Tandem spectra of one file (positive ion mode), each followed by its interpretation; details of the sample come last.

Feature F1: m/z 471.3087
471.311:100.00% (precursor),453.299:5.79% (C27H42NaO4+ loss of H2O),431.276:6.83%,429.261:8.42% (C24H38NaO5+ loss of C3H6),400.330:7.21%,399.326:16.80%,229.160:6.03% (C16H21O+),173.133:4.96% (C13H17+),159.117:7.38% (C12H15+),151.110:4.92% (C8H16NaO+),149.133:9.64% (C11H17+),149.096:8.16% (C10H13O+),147.080:5.56% (C10H11O+),135.117:6.26% (C10H15+),135.080:4.86% (C9H11O+),133.101:6.91% (C10H13+),131.086:8.33% (C10H11+),123.117:5.23% (C9H15+),121.101:23.93% (C9H13+),119.086:5.83% (C9H11+),109.101:28.25% (C8H13+),107.086:18.27% (C8H11+),105.070:5.16% (C8H9+),95.086:15.75% (C7H11+),93.070:7.61% (C7H9+),81.070:19.56% (C6H9+),69.070:5.64% (C5H9+),67.055:6.00% (C5H7+).
ID: Best ion formula, uncertain: C27H44NaO5+. This scan alone may not settle the call. Estimated probability 0.70. Elutes at 303 s.
Chance of each structure for C27H44O5 [M+Na]+: 2-Deoxyecdysone, CC(C(O)CCC(C)(C)O)C1CCC2(O)C3=CC(=O)C4CC(O)CCC4(C)C3CCC12C 10%; none of these 90%

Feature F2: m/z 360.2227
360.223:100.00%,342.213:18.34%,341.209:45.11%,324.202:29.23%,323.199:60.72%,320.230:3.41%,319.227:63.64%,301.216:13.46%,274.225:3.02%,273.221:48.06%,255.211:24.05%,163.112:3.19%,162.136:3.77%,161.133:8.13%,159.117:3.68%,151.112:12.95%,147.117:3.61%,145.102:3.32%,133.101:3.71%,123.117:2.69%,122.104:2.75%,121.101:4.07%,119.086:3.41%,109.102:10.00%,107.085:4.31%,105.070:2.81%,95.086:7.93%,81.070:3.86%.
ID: Fragments with one fitting formula: 159.117 C12H15+, 151.112 C10H15O+, 147.117 C11H15+, 145.102 C11H13+, 133.101 C10H13+, 121.101 C9H13+, 119.086 C9H11+, 109.102 C8H13+, 107.085 C8H11+, 95.086 C7H11+, 81.070 C6H9+. Formula: undetermined. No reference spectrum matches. Elutes at 304 s.

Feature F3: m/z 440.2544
399.253:3.30%,316.174:9.06%,315.170:100.00% (C18H23N2O3+),288.178:3.55%,287.175:53.66% (C17H23N2O2+),269.165:10.35% (C17H21N2O+),231.139:5.06% (C15H19O2+),227.154:4.23% (C15H19N2+),194.081:12.16% (C10H12NO3+),185.133:2.01%,159.117:3.06%,152.071:11.20% (C8H10NO2+),149.096:3.38%,136.112:26.10% (C9H14N+),122.097:4.74% (C8H12N+),95.086:4.24% (C7H11+),81.070:4.39% (C6H9+).
ID: Best ion formula, uncertain: C25H34N3O4+. The call may need more than this one scan. Estimated probability 0.64. Elutes at 304 s.

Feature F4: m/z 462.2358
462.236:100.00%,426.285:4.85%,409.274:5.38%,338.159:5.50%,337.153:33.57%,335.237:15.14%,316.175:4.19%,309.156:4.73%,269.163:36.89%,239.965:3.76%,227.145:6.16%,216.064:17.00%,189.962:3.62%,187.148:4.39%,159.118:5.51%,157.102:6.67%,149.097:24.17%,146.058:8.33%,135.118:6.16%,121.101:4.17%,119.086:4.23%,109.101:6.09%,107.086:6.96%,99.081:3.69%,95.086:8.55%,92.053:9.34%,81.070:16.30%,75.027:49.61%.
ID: Fragments with one fitting formula: 159.118 C12H15+, 157.102 C12H13+, 149.097 C10H13O+, 135.118 C10H15+, 121.101 C9H13+, 119.086 C9H11+, 109.101 C8H13+, 107.086 C8H11+, 99.081 C6H11O+, 95.086 C7H11+, 81.070 C6H9+. Formula: undetermined. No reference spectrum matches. Elutes at 305 s.

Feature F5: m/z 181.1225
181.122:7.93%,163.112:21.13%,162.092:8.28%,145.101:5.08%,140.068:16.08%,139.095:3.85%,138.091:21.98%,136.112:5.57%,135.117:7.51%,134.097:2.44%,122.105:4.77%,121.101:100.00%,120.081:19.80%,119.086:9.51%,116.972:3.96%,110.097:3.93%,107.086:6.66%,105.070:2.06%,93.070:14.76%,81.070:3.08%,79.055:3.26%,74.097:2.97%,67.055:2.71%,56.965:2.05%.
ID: Precursor loses H2O to 163.112, C2H4O2 to 121.101. Ranked ion formulas (unconfirmed): C11H17O2+ (55% of fragment height). Assuming C11H17O2+: fragments: 163.112 C11H15O+, 145.101 C11H13+, 135.117 C10H15+, 121.101 C9H13+, 119.086 C9H11+, 107.086 C8H11+, 93.070 C7H9+. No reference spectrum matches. Elutes at 308 s.

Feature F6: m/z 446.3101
429.301:19.23%,429.209:21.09%,428.297:57.67% (C27H42NOS+ loss of H2O),411.200:16.86%,337.252:32.42% (C24H33O+),319.243:19.60% (C24H31+),227.180:8.75% (C17H23+),227.144:8.40% (C16H19O+),213.164:17.11% (C16H21+),211.149:8.96% (C16H19+),209.133:17.91% (C16H17+),199.149:14.48% (C15H19+),187.149:6.77% (C14H19+),175.111:7.65% (C12H15O+),174.095:18.88% (C8H16NOS+),159.117:7.31% (C12H15+),147.117:15.33% (C11H15+),145.102:15.56% (C11H13+),133.101:8.01% (C10H13+),121.101:15.60% (C9H13+),119.086:8.05% (C9H11+),109.102:18.75% (C8H13+),107.086:23.38% (C8H11+),95.086:24.74% (C7H11+),93.070:8.97% (C7H9+),92.053:28.98% (C3H10NS+),81.070:17.36% (C6H9+),75.027:100.00% (C3H7S+).
ID: Ion C27H44NO2S+, likely [M+H-2H2O]+ of C27H47NO4S; structure open. Estimated probability 0.80. Elutes at 308 s.
Chance of each structure for C27H47NO4S [M+H-2H2O]+: CSCCNC(=O)CCC(C)C1CCC2C3C(O)CC4CC(O)CCC4(C)C3CC(O)C12C 50%; none of these 50%

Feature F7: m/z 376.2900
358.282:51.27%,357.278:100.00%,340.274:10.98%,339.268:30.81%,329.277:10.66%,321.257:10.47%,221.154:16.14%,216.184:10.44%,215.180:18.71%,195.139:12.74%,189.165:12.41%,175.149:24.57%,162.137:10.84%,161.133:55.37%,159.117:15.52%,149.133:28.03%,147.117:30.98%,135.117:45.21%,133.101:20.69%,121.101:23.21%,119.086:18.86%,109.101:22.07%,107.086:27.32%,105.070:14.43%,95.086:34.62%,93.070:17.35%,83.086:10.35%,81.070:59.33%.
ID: Fragments with one fitting formula: 161.133 C12H17+, 159.117 C12H15+, 149.133 C11H17+, 147.117 C11H15+, 135.117 C10H15+, 133.101 C10H13+, 121.101 C9H13+, 119.086 C9H11+, 109.101 C8H13+, 107.086 C8H11+, 105.070 C8H9+, 95.086 C7H11+, 93.070 C7H9+, 83.086 C6H11+, 81.070 C6H9+. Formula: undetermined. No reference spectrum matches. Elutes at 308 s.

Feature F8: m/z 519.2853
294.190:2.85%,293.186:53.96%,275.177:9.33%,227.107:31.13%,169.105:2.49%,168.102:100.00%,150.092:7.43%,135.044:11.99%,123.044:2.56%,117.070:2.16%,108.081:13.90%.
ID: Ranked ion formulas (unconfirmed): C31H39N2O5+ (85% of fragment height). The first would be C31H38N2O5 as [M+H]+. Assuming C31H39N2O5+: main product ions: 293.186 C16H25N2O3+, 275.177 C16H23N2O2+, 227.107 C15H15O2+, 168.102 C9H14NO2+, 150.092 C9H12NO+, 135.044 C8H7O2+, 108.081 C7H10N+. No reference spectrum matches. Elutes at 309 s.

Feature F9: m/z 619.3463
619.346:2.23% (precursor),327.168:18.54% (C17H24N2NaO3+),316.171:7.50%,315.168:100.00%,203.088:3.94%,202.084:91.26% (C10H13NNaO2+),184.074:2.81%,148.073:23.69% (C7H11NNaO+).
ID: Likely Stercobilinogen, CCC1C(=O)NC(Cc2[nH]c(Cc3[nH]c(CC4NC(=O)C(C)C4CC)c(C)c3CCC(=O)O)c(CCC(=O)O)c2C)C1C (C33H48N4O6, [M+Na]+). Estimated probability 0.77. Elutes at 310 s.
Chance of each structure for C33H48N4O6 [M+Na]+: Stercobilinogen, CCC1C(=O)NC(Cc2[nH]c(Cc3[nH]c(CC4NC(=O)C(C)C4CC)c(C)c3CCC(=O)O)c(CCC(=O)O)c2C)C1C 77%; none of these 23%

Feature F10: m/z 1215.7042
619.346:11.23%,327.168:19.56%,316.172:5.55%,315.168:100.00%,203.087:4.69%,202.084:77.29%,148.073:17.72% (C7H11NNaO+).
ID: Best ion formula, uncertain: C66H96N8NaO12+. Likely class: Tetrapyrroles and derivatives. Estimated probability 0.88. Elutes at 311 s.
Chance of each structure for C33H48N4O6 [2M+Na]+: Stercobilinogen, CCC1C(=O)NC(Cc2[nH]c(Cc3[nH]c(CC4NC(=O)C(C)C4CC)c(C)c3CCC(=O)O)c(CCC(=O)O)c2C)C1C 30%; none of these 70%

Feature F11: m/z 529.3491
529.353:100.00% (precursor),512.350:2.42%,511.343:13.70%,493.331:7.75%,429.477:1.82%,398.490:2.12%,395.202:1.82%,377.233:6.71% (C22H33O5+),361.236:3.13% (C20H34NaO4+),345.242:6.50% (C22H33O3+),191.106:3.22% (C12H15O2+),140.069:2.08%.
ID: Ion C30H50NaO6+, likely [M+Na]+ of C30H50O6; structure open. Estimated probability 0.92. Elutes at 312 s.

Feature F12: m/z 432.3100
391.285:18.44% (C24H39O4+ loss of C2H3N),374.277:11.84%,373.274:100.00% (C24H37O3+ loss of C2H5NO),356.267:6.46%,355.263:64.16% (C24H35O2+ loss of C2H7NO2),337.253:10.33% (C24H33O+ loss of C2H9NO3),319.243:4.67% (C24H31+),213.164:8.66% (C16H21+),199.148:8.45% (C15H19+),187.148:4.22% (C14H19+),185.133:5.54% (C14H17+),177.128:5.88% (C12H17O+),173.133:9.39% (C13H17+),161.133:10.42% (C12H17+),159.117:37.33% (C12H15+),149.133:4.33% (C11H17+),147.117:8.48% (C11H15+),145.101:8.31% (C11H13+),135.117:5.81% (C10H15+),133.101:10.66% (C10H13+),131.086:4.95% (C10H11+),121.101:6.37% (C9H13+),119.086:4.56% (C9H11+),109.101:4.34% (C8H13+),107.086:6.59% (C8H11+),105.070:9.06% (C8H9+),95.086:7.82% (C7H11+),81.070:7.55% (C6H9+).
ID: Best ion formula, uncertain: C26H42NO4+. This ion alone may not settle the call. Estimated probability 0.84. Elutes at 313 s.

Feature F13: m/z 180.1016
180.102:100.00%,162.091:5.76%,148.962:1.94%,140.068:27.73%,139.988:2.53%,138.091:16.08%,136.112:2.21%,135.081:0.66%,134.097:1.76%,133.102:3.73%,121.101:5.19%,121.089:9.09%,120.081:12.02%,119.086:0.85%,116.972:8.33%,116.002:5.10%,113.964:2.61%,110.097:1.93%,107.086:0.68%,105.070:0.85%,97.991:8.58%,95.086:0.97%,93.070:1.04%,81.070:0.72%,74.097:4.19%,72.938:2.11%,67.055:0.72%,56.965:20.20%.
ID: Composition C10H14NO2+; not identified further. Elutes at 313 s.

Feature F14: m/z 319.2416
319.243:100.00% (precursor),301.217:6.02%,273.221:5.62%,263.179:11.29% (C20H23+ loss of C4H8),255.212:4.64% (C19H27+ loss of C5H4),223.149:8.47% (C17H19+ loss of C7H12),211.148:7.40% (C16H19+),209.133:12.95% (C16H17+),195.117:4.96% (C15H15+),175.112:5.43%,171.117:5.48% (C13H15+),161.133:4.66% (C12H17+),159.117:8.97% (C12H15+),149.096:6.95%,147.117:6.05% (C11H15+),137.060:11.82%,135.117:5.22% (C10H15+),135.081:28.91%,133.101:4.68% (C10H13+),131.085:5.27% (C10H11+),121.101:7.69% (C9H13+),119.086:6.22% (C9H11+),109.101:6.42% (C8H13+),107.086:9.17% (C8H11+),105.070:4.54% (C8H9+),95.086:9.47% (C7H11+),93.070:5.58% (C7H9+),81.070:9.09% (C6H9+).
ID: Best ion formula, uncertain: C24H31+. This scan alone may not settle the call. Estimated probability 0.86. Elutes at 314 s.

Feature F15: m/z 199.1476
199.148:100.00% (precursor),184.125:1.05%,181.102:0.56%,171.117:6.10% (C13H15+ loss of C2H4),170.108:0.84%,158.104:0.75%,157.101:26.71% (C12H13+ loss of C3H6),145.101:3.67% (C11H13+ loss of C4H6),143.086:16.06% (C11H11+ loss of C4H8),142.078:2.15%,134.971:0.59%,133.101:2.38% (C10H13+ loss of C5H6),131.085:3.51% (C10H11+ loss of C5H8),129.070:4.83% (C10H9+ loss of C5H10),128.063:0.65%,119.086:2.50% (C9H11+ loss of C6H8),115.054:0.60%,107.085:1.96% (C8H11+ loss of C7H8),105.070:4.72% (C8H9+ loss of C7H10),100.076:2.08%,95.086:1.05%,93.070:1.87% (C7H9+),91.054:4.66% (C7H7+),81.070:1.08% (C6H9+),79.055:0.86%,74.097:7.40%,69.070:1.05%,67.055:2.57% (C5H7+).
ID: Best ion formula, uncertain: C15H19+. Estimated probability 0.64. Elutes at 315 s.

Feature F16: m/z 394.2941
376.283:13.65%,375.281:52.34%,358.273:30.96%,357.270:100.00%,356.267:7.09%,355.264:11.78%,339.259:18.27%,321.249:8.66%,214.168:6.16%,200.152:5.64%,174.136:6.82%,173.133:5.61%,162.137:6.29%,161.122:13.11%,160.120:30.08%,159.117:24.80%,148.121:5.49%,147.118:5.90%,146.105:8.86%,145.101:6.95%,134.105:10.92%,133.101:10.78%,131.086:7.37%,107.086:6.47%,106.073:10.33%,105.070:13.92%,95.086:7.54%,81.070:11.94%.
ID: Fragments with one fitting formula: 159.117 C12H15+, 145.101 C11H13+, 133.101 C10H13+, 131.086 C10H11+, 107.086 C8H11+, 105.070 C8H9+, 95.086 C7H11+, 81.070 C6H9+. Formula: undetermined. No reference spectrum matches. Elutes at 316 s.

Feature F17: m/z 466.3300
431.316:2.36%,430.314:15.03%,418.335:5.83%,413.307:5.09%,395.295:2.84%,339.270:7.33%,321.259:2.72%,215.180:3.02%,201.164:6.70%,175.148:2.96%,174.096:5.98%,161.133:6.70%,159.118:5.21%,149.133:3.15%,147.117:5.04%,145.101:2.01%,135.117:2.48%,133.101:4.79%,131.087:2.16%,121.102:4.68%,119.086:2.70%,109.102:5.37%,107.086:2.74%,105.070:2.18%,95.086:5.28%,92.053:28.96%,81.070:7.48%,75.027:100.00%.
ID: Fragments with one fitting formula: 161.133 C12H17+, 147.117 C11H15+, 95.086 C7H11+, 81.070 C6H9+. Formula: undetermined. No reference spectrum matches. Elutes at 317 s.

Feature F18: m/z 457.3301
457.332:100.00% (precursor),439.242:3.23%,416.287:42.75%,415.282:60.55% (C24H40NaO4+ loss of C3H6),393.319:2.51%,203.181:3.10% (C15H23+),175.113:2.21%,173.133:2.85% (C13H17+),172.808:2.41%,171.118:2.26%,165.091:4.01% (C10H13O2+),163.149:2.33%,161.133:3.01% (C12H17+),159.118:8.44% (C12H15+),149.097:10.33% (C10H13O+),147.118:3.36% (C11H15+),145.102:4.88% (C11H13+),140.071:2.15%,123.117:2.86% (C9H15+),121.102:3.44% (C9H13+),119.086:3.76% (C9H11+),109.102:11.18% (C8H13+),107.086:4.07% (C8H11+),95.086:8.69% (C7H11+),93.070:4.81% (C7H9+),81.070:4.51% (C6H9+),75.027:2.34%,69.071:3.96% (C5H9+).
ID: Best ion formula, uncertain: C27H46NaO4+. Estimated probability 0.58. Elutes at 318 s.
Chance of each structure for C27H46O4 [M+Na]+: CC(C)OC1CC2CC(O)CCC2(C)C2CCC3(C)C(C(C)CCC(=O)O)CCC3C12 4%; CC(C)OC(=O)CCC(C)C1CCC2C3C(O)CC4CC(O)CCC4(C)C3CCC12C 3%; CC(C)OC(=O)CCC(C)C1CCC2C3CCC4CC(O)CCC4(C)C3CC(O)C12C (in silico) 3%; none of these 90%

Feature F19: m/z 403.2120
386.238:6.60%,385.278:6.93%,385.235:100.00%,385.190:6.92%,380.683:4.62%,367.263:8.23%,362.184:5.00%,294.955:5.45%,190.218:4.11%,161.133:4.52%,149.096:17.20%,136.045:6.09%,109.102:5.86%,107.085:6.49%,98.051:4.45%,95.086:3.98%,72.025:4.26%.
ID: Fragments with one fitting formula: 149.096 C10H13O+, 109.102 C8H13+, 107.085 C8H11+. Formula: undetermined. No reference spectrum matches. Elutes at 319 s.

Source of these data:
Source: Rattus norvegicus
MS platform: Q Exactive
Study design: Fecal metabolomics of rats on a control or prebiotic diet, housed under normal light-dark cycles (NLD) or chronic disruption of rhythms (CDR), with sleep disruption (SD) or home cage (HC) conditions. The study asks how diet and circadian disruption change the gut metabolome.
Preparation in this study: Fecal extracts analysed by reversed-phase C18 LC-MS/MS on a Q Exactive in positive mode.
Material: feces
Treatment: control diet
Setting: normal light-dark cycle
Data set: ONR Primary - Rat - fecal
Accession: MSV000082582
